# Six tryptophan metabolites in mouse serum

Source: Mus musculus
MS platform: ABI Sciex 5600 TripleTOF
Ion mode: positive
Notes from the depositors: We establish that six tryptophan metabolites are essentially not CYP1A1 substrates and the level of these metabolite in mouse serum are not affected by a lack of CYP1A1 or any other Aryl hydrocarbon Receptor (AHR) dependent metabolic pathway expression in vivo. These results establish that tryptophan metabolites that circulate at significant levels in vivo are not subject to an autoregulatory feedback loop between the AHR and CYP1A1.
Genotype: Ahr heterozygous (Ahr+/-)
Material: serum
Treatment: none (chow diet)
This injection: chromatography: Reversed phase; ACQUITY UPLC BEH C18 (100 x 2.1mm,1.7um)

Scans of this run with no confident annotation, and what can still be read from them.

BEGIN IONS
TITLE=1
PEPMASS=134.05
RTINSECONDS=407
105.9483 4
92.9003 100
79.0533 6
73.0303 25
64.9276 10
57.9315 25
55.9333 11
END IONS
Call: Reads as inorganic or metal-containing ion. A better scan would help confirm this. Confidence 0.78.

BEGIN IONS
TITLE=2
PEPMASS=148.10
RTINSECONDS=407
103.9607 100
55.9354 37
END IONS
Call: Reads as inorganic or metal-containing ion. A better scan would help confirm this. Confidence 0.78.

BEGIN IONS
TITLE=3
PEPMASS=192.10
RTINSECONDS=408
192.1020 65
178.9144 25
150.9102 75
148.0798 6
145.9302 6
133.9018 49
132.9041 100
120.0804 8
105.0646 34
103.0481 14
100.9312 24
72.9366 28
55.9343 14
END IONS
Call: Reads as inorganic or metal-containing ion. Confidence 0.80. The spectrum may be mixed.

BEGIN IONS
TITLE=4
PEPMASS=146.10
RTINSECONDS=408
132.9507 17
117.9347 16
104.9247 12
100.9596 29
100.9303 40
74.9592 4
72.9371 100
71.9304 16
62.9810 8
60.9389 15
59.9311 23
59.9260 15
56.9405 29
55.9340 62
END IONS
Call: Reads as inorganic or metal-containing ion. Confidence 0.80.

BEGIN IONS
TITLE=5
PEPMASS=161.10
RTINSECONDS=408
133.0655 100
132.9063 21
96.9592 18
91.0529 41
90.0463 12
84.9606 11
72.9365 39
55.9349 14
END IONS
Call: Reads as inorganic or metal-containing ion. A better scan would help confirm this. Confidence 0.78.

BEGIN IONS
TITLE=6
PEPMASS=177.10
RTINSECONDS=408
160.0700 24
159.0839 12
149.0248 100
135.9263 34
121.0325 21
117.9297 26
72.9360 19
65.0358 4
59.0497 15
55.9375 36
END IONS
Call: Reads as inorganic or metal-containing ion. A better scan would help confirm this. Confidence 0.78.

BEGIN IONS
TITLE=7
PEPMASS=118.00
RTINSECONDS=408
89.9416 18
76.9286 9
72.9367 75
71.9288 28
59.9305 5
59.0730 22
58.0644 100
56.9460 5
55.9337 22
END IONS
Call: Reads as inorganic or metal-containing ion. Confidence 0.80.

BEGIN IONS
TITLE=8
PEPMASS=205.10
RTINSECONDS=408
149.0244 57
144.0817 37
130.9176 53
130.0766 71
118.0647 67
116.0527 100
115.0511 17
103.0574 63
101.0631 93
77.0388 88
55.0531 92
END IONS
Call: Low-mass fragments fit 77.0388 C6H5+. Formula: undetermined. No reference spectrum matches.

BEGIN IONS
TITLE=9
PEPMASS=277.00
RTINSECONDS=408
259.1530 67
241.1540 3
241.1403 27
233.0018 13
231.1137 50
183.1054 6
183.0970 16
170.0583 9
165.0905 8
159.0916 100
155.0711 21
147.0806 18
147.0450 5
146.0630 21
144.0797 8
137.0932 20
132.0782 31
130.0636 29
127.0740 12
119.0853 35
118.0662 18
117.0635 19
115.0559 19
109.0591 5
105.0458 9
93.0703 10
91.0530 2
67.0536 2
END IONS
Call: Reads as inorganic or metal-containing ion. A better scan would help confirm this. Confidence 0.78.

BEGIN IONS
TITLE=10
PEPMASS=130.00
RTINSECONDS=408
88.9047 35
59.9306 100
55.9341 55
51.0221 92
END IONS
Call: Reads as inorganic or metal-containing ion. A better scan would help confirm this. Confidence 0.78.

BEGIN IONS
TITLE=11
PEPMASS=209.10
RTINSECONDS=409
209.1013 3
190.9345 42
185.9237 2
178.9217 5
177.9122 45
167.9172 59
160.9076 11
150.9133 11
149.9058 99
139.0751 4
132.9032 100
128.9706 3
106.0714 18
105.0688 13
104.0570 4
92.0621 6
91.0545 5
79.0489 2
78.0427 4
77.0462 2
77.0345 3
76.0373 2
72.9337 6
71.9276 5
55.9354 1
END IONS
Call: Reads as inorganic or metal-containing ion. Confidence 0.80.

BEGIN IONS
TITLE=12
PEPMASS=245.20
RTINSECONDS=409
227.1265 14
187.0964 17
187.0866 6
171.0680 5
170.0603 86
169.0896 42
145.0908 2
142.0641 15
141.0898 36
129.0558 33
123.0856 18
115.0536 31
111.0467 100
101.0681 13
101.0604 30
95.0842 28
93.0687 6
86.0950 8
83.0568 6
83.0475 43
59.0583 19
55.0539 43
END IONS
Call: Reads as inorganic or metal-containing ion. A better scan would help confirm this. Confidence 0.78.

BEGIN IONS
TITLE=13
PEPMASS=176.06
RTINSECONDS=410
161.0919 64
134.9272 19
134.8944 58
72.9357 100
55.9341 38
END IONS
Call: Reads as inorganic or metal-containing ion. A better scan would help confirm this. Confidence 0.78.

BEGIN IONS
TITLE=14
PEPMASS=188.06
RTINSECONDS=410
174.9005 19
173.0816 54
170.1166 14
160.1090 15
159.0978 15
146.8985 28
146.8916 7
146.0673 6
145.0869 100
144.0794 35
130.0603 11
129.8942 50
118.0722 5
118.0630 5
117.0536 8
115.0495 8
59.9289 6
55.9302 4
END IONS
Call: Reads as inorganic or metal-containing ion. A better scan would help confirm this. Confidence 0.78.

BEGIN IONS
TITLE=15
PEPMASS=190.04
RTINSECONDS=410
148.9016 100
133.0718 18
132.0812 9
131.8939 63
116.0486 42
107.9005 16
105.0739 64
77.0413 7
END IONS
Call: Reads as inorganic or metal-containing ion. A better scan would help confirm this. Confidence 0.78.

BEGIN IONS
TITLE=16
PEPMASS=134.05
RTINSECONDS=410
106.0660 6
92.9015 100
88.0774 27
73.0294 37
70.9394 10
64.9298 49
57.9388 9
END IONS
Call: Reads as inorganic or metal-containing ion. A better scan would help confirm this. Confidence 0.78.
